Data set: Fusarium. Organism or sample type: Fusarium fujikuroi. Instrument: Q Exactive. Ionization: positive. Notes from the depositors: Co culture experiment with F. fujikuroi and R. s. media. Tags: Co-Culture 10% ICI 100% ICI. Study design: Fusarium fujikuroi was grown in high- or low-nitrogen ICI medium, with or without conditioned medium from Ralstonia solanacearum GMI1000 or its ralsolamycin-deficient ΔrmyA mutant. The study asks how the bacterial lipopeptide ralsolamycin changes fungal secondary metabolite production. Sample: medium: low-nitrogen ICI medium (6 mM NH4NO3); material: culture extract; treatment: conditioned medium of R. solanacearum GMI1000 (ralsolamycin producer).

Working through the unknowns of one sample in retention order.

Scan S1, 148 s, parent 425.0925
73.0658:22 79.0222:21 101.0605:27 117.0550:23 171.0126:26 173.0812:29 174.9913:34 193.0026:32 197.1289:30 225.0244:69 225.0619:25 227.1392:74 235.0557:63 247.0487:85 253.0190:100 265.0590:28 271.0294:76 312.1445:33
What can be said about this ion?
By mass alone: 117.0550 C5H9O3+, 101.0605 C5H9O2+, 73.0658 C4H9O+. No confident formula. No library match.

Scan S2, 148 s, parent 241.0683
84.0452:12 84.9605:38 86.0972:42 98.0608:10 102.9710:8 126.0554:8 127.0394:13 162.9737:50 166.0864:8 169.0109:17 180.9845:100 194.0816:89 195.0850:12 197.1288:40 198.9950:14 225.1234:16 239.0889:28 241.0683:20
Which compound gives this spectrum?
By mass alone: 127.0394 C6H7O3+. No confident formula. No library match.

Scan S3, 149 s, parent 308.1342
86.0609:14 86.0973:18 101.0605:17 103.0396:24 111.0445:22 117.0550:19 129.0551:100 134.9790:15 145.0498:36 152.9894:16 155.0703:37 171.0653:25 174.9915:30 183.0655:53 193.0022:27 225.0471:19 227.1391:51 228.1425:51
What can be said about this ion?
Ion C12H22NO8+, likely [M+NH4]+ of C12H18O8; structure open. Estimated probability 0.74.
Assigned peaks: 183.0655 C9H11O4+ loss of C3H11NO4 | 171.0653 C8H11O4+ loss of C4H11NO4 | 155.0703 C8H11O3+ loss of C4H11NO5 | 145.0498 C6H9O4+ loss of C6H13NO4 | 129.0551 C6H9O3+ loss of C6H13NO5 | 117.0550 C5H9O3+ loss of C7H13NO5 | 111.0445 C6H7O2+ loss of C6H15NO6 | 103.0396 C4H7O3+ | 101.0605 C5H9O2+

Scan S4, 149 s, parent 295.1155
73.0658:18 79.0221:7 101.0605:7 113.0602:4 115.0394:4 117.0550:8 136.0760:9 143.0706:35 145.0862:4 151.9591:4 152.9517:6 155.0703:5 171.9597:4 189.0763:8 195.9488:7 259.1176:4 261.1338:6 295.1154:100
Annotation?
By mass alone: 117.0550 C5H9O3+, 115.0394 C5H7O3+, 113.0602 C6H9O2+, 101.0605 C5H9O2+, 73.0658 C4H9O+. No confident formula. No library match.

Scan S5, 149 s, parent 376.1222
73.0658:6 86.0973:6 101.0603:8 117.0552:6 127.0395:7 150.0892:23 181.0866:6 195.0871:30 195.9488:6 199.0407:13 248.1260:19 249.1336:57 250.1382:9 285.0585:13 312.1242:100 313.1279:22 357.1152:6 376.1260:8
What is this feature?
By mass alone: 127.0395 C6H7O3+, 117.0552 C5H9O3+, 101.0603 C5H9O2+, 86.0973 C5H12N+, 73.0658 C4H9O+. No confident formula. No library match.

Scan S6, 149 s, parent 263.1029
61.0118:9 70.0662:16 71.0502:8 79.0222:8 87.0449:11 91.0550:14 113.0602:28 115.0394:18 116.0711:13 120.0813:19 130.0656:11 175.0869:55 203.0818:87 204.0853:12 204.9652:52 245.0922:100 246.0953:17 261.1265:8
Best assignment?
[M+H]+ of C13H14N2O4; a weak lead is O=C(O)CC1NC(=O)C(Cc2ccccc2)NC1=O or something close to it. Likely class: Carboxylic acids and derivatives. Estimated probability 0.51.
Structure candidates for C13H14N2O4 [M+H]+, most likely first: O=C(O)CC1NC(=O)C(Cc2ccccc2)NC1=O 42% | other 58%
Assigned peaks: 245.0922 C13H13N2O3+ loss of H2O | 203.0818 C11H11N2O2+ loss of C2H4O2 | 175.0869 C10H11N2O+ loss of C3H4O3 | 130.0656 C9H8N+ loss of C4H7NO4 | 120.0813 C8H10N+ loss of C5H5NO4 | 116.0711 C5H10NO2+ loss of C8H5NO2 | 115.0394 C5H7O3+ loss of C8H8N2O | 113.0602 C6H9O2+ loss of C7H6N2O2 | 91.0550 C7H7+ loss of C6H8N2O4 | 87.0449 C4H7O2+ loss of C9H8N2O2 | 71.0502 C4H7O+ loss of C9H8N2O3 | 70.0662 C4H8N+ loss of C9H7NO4

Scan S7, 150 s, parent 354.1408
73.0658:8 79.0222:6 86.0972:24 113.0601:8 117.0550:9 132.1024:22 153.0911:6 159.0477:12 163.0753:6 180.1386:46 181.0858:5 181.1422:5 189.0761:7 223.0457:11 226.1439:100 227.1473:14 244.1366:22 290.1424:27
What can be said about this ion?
Best ion formula, uncertain: C13H24NO10+. This scan alone may not settle the call. Estimated probability 0.53.
Assigned peaks: 223.0457 C7H11O8+ loss of C6H13NO2 | 189.0761 C8H13O5+ loss of C5H11NO5 | 181.0858 C10H13O3+ loss of C3H11NO7 | 180.1386 C11H18NO+ loss of C2H6O9 | 163.0753 C10H11O2+ loss of C3H13NO8 | 153.0911 C9H13O2+ | 117.0550 C5H9O3+ | 113.0601 C6H9O2+ | 73.0658 C4H9O+

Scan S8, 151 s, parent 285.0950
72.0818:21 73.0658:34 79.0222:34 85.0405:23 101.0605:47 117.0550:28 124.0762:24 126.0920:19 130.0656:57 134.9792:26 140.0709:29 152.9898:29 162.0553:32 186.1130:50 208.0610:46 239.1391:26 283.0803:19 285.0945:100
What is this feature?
By mass alone: 130.0656 C9H8N+, 126.0920 C7H12NO+, 124.0762 C7H10NO+, 117.0550 C5H9O3+, 101.0605 C5H9O2+, 85.0405 C3H5N2O+, 73.0658 C4H9O+, 72.0818 C4H10N+. Often a marker: 130.0656 (indole methylene); isomers are possible. No confident formula. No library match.
